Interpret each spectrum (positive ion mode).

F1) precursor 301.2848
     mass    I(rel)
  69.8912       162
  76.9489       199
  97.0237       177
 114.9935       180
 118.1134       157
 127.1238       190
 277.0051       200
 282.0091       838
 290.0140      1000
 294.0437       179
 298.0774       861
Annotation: Ion formula C17H37N2O2+; adduct and structure open. A better scan would help confirm this. RT 411 s.

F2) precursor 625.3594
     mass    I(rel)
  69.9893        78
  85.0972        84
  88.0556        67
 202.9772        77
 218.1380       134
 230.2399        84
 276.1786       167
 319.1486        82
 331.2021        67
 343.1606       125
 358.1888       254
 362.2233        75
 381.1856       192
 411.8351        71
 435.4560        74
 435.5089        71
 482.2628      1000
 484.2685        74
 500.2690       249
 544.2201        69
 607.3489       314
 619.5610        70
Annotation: Ion C34H49N4O7+, likely [M+H]+ of C34H48N4O7; structure open. A better scan would help confirm this. Estimated probability 0.80. RT 412 s.
Peak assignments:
218.1380 C10H20NO4+
276.1786 C13H26NO5+
319.1486 C13H23N2O7+
358.1888 C23H24N3O+
482.2628 C27H36N3O5+

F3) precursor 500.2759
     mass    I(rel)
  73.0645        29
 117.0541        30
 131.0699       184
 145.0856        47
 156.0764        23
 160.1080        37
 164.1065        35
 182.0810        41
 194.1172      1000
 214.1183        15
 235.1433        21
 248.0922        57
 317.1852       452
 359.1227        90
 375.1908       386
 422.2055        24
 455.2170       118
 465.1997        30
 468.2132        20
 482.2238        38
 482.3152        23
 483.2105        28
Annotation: Best ion formula, uncertain: C27H38N3O6+. Estimated probability 0.51. RT 422 s.
Peak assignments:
131.0699 C6H11O3+
145.0856 C7H13O3+
182.0810 C9H12NO3+
194.1172 C11H16NO2+
317.1852 C18H25N2O3+
359.1227 C18H19N2O6+
375.1908 C20H27N2O5+

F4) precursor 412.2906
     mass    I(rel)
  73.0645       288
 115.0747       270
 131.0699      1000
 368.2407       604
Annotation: Ion C19H42NO8+, likely [M+NH4]+ of C19H38O8; structure open. A better scan would help confirm this. Estimated probability 0.78. RT 423 s.
Peak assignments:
73.0645 C4H9O+
115.0747 C6H11O2+
131.0699 C6H11O3+

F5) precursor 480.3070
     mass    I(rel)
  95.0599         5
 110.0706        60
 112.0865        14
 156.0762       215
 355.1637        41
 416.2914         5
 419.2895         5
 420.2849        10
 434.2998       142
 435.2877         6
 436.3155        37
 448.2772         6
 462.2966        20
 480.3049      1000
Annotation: Ion C25H42N3O6+, likely [M+H]+ of C25H41N3O6; structure open. Estimated probability 0.87. RT 424 s.
Peak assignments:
110.0706 C5H8N3+
112.0865 C5H10N3+
156.0762 C6H10N3O2+
434.2998 C24H40N3O4+ loss of CH2O2
436.3155 C24H42N3O4+ loss of CO2
480.3049 C25H42N3O6+ precursor

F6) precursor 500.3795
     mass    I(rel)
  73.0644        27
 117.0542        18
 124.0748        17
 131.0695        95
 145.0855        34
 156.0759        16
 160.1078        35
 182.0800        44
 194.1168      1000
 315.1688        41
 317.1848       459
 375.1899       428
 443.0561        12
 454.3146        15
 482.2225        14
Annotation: Ion formula C24H54NO9+; adduct and structure open. A better scan would help confirm this. Estimated probability 0.96. RT 424 s.
Peak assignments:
131.0695 C6H11O3+
182.0800 C9H12NO3+
194.1168 C11H16NO2+

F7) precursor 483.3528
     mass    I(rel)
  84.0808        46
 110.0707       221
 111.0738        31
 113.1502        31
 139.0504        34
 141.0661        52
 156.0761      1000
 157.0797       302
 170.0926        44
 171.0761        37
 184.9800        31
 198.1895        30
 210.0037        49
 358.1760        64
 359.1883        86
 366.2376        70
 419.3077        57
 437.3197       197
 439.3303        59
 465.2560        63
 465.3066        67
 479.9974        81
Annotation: Ion formula C24H51O9+; adduct and structure open. A better scan would help confirm this. RT 427 s.

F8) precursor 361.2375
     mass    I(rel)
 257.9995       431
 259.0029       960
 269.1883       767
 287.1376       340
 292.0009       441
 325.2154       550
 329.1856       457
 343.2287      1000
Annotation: Ion C22H33O4+, likely [M+H]+ of C22H32O4; structure open. RT 428 s.

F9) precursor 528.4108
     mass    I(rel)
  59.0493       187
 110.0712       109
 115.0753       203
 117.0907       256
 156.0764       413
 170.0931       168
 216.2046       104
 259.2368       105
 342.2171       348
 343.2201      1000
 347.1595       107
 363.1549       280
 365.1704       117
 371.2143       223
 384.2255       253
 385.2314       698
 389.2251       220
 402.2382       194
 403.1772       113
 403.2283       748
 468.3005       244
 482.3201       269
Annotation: Ion formula C26H58NO9+; adduct and structure open. A better scan would help confirm this. RT 429 s.

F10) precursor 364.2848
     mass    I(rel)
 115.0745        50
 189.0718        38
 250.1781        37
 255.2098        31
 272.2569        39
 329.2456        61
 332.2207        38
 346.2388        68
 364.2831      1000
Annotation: Best ion formula, uncertain: C22H38NO3+. Estimated probability 0.74. RT 429 s.
Peak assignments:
115.0745 C6H11O2+
250.1781 C15H24NO2+
255.2098 C19H27+
272.2569 C16H34NO2+ loss of C6H4O
329.2456 C22H33O2+ loss of H2O + NH3
364.2831 C22H38NO3+ precursor

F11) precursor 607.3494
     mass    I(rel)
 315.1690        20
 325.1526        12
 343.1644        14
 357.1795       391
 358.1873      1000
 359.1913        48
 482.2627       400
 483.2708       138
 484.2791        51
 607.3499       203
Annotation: Best ion formula, uncertain: C34H47N4O6+. Estimated probability 0.69. RT 430 s.
Peak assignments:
357.1795 C20H25N2O4+
358.1873 C20H26N2O4+•
482.2627 C27H36N3O5+
484.2791 C27H38N3O5+
607.3499 C34H47N4O6+ precursor
Candidates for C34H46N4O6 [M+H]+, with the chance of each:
14% CCC1=C(C)C(Cc2[nH]c(C=C3N=C(CC4NC(=O)C(C)C4CC)C(C)=C3CCC(=O)O)c(CCC(=O)OC)c2C)NC1=O (in silico)
3% CCC1=C(C)C(Cc2[nH]c(C=C3N=C(CC4NC(=O)C(C)C4CC)C(C)=C3CCC(=O)OC)c(CCC(=O)O)c2C)NC1=O (in silico)
83% other

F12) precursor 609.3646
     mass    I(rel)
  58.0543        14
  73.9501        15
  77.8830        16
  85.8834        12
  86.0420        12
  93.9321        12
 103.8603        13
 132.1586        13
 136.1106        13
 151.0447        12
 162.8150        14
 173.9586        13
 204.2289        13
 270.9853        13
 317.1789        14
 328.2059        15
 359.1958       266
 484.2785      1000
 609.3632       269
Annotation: Best ion formula, uncertain: C34H49N4O6+. A better scan would help confirm this. Estimated probability 0.71. RT 433 s.
Peak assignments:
359.1958 C20H27N2O4+
484.2785 C27H38N3O5+
609.3632 C34H49N4O6+ precursor
Candidates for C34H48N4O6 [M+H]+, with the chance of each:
10% CCC1C(=O)NC(C(C)C2=NC(=Cc3[nH]c(CC4NC(=O)C(C)C4CC)c(C)c3CCC(=O)O)C(CCC(=O)O)=C2C)C1C
90% other

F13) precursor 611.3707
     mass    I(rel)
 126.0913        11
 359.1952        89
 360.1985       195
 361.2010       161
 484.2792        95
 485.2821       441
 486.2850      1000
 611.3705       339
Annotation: Best ion formula, uncertain: C35H56KO6+. This ion alone may not settle the call. Much of the strong signal is not assigned to this ion. RT 436 s.

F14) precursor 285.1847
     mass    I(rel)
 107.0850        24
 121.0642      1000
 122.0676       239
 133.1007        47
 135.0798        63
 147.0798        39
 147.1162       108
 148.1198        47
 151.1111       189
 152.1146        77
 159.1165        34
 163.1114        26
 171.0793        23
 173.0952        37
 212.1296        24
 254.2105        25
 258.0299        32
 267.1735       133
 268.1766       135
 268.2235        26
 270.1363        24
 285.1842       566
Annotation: Likely Androsta-1,4-Dien-3,17-Dione, CC12C=CC(=O)C=C1CCC1C2CCC2(C)C(=O)CCC12 (C19H24O2, [M+H]+). Class: Steroids and steroid derivatives. Estimated probability 0.75. RT 439 s.
Peak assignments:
121.0642 C8H9O+
133.1007 C10H13+
135.0798 C9H11O+
147.1162 C11H15+
151.1111 C10H15O+
267.1735 C19H23O+ loss of H2O
285.1842 C19H25O2+ precursor
Candidates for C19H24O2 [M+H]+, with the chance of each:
75% Androsta-1,4-Dien-3,17-Dione, CC12C=CC(=O)C=C1CCC1C2CCC2(C)C(=O)CCC12
10% CC12CCC3C(CCC4=CC(=O)C=CC43C)C1CC(=O)C2
15% other

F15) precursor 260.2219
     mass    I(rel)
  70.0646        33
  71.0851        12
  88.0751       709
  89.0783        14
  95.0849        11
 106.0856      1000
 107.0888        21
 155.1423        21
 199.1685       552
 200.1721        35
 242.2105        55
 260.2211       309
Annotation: Likely N,N-bis(2-hydroxyethyl)decanamide, CCCCCCCCCC(=O)N(CCO)CCO (C14H29NO3, [M+H]+). Estimated probability 0.77. RT 440 s.
Peak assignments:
88.0751 C4H10NO+
106.0856 C4H12NO2+
199.1685 C12H23O2+ loss of C2H7NO
242.2105 C14H28NO2+ loss of H2O
260.2211 C14H30NO3+ precursor
Candidates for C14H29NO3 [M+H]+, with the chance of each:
77% N,N-bis(2-hydroxyethyl)decanamide, CCCCCCCCCC(=O)N(CCO)CCO
23% other

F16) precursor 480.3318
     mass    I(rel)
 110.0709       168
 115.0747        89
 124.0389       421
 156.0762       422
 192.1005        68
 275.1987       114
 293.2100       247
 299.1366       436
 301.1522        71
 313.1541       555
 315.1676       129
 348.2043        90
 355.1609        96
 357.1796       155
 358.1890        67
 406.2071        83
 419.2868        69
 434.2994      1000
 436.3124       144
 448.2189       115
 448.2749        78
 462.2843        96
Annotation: Ion formula C27H46NO6+; adduct and structure open. A better scan would help confirm this. RT 445 s.

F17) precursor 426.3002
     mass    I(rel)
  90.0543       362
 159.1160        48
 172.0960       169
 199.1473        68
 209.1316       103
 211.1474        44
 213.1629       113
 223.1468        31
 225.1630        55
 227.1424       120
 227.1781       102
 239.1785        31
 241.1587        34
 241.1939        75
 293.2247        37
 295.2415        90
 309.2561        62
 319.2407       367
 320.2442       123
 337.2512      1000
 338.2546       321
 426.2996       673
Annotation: Ion C27H40NO3+, likely [M+H-2H2O]+ of C27H43NO5; structure open. Estimated probability 0.90. RT 445 s.
Peak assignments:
90.0543 C3H8NO2+
159.1160 C12H15+
172.0960 C8H14NO3+
199.1473 C15H19+
209.1316 C16H17+
211.1474 C16H19+
213.1629 C16H21+
225.1630 C17H21+
227.1424 C16H19O+
227.1781 C17H23+
241.1939 C18H25+
295.2415 C22H31+
309.2561 C23H33+
319.2407 C24H31+
337.2512 C24H33O+ loss of C3H7NO2
426.2996 C27H40NO3+ precursor

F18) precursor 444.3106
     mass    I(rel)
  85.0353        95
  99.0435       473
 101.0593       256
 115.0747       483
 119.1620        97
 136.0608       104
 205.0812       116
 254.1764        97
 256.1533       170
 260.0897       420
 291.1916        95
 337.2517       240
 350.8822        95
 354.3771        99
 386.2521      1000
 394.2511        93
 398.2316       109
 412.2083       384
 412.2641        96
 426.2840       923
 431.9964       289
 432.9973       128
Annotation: Best ion formula, uncertain: C27H42NO4+. A better scan would help confirm this. RT 446 s.

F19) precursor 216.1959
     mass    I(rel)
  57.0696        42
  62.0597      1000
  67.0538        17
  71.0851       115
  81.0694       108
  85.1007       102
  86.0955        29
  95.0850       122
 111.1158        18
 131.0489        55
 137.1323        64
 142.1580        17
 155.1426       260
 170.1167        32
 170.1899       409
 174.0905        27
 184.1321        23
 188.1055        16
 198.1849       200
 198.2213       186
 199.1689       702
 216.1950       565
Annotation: [M+H]+ of C12H25NO2; best candidate, uncertain: NAE 10:0, CCCCCCCCCC(=O)NCCO. Class: Organonitrogen compounds. Estimated probability 0.64. RT 448 s.
Peak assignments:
57.0696 C4H9+
62.0597 C2H8NO+
71.0851 C5H11+
81.0694 C6H9+
85.1007 C6H13+
95.0850 C7H11+
137.1323 C10H17+ loss of C2H9NO2
155.1426 C10H19O+ loss of C2H7NO
170.1899 C11H24N+ loss of CH2O2
198.1849 C12H24NO+ loss of H2O
199.1689 C12H23O2+ loss of NH3
216.1950 C12H26NO2+ precursor
Candidates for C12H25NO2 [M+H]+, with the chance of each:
64% NAE 10:0, CCCCCCCCCC(=O)NCCO
3% 1-(2-hydroxyethylamino)dec-1-en-2-ol, CCCCCCCCC(O)=CNCCO
33% other

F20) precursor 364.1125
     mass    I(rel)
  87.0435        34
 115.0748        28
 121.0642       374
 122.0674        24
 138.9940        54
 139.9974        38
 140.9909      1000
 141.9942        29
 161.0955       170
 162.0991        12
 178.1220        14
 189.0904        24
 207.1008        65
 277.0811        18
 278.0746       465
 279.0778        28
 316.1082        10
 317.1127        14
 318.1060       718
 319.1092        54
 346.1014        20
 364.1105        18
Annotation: Best ion formula, uncertain: C19H21ClNO4+. The selected precursor is its M+2 isotope peak. RT 455 s.

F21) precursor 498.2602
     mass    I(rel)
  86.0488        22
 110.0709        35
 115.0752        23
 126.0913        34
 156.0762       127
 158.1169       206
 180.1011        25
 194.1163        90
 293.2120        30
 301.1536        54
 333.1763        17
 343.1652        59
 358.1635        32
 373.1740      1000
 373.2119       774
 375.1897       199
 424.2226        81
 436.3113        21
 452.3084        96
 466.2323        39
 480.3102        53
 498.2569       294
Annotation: Ion C27H36N3O6+, likely [M+H]+ of C27H35N3O6; structure open. Estimated probability 0.84. RT 455 s.
Peak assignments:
156.0762 C6H10N3O2+
158.1169 C8H16NO2+
194.1163 C11H16NO2+
301.1536 C17H21N2O3+
373.1740 C20H25N2O5+
375.1897 C20H27N2O5+
498.2569 C27H36N3O6+ precursor

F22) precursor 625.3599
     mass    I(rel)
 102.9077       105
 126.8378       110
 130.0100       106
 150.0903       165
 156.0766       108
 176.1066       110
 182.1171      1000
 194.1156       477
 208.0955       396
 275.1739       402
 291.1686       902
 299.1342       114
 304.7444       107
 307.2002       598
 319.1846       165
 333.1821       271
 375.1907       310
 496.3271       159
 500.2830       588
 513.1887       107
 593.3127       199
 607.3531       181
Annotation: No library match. Tentative formulas, best first: C34H49N4O7+ (72% of fragment height). Small ions: 150.0903 C9H12NO+. RT 455 s.

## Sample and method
Source given for the study: environmental samples
Mass spectrometer: LTQ Orbitrap Elite
Latitude and longitude as deposited: 32.55 N, 117.08 W
Material: seawater or river water
Site: Tijuana River
Extract: PPL solid-phase extraction
Setting: river water (Tijuana River)
Method: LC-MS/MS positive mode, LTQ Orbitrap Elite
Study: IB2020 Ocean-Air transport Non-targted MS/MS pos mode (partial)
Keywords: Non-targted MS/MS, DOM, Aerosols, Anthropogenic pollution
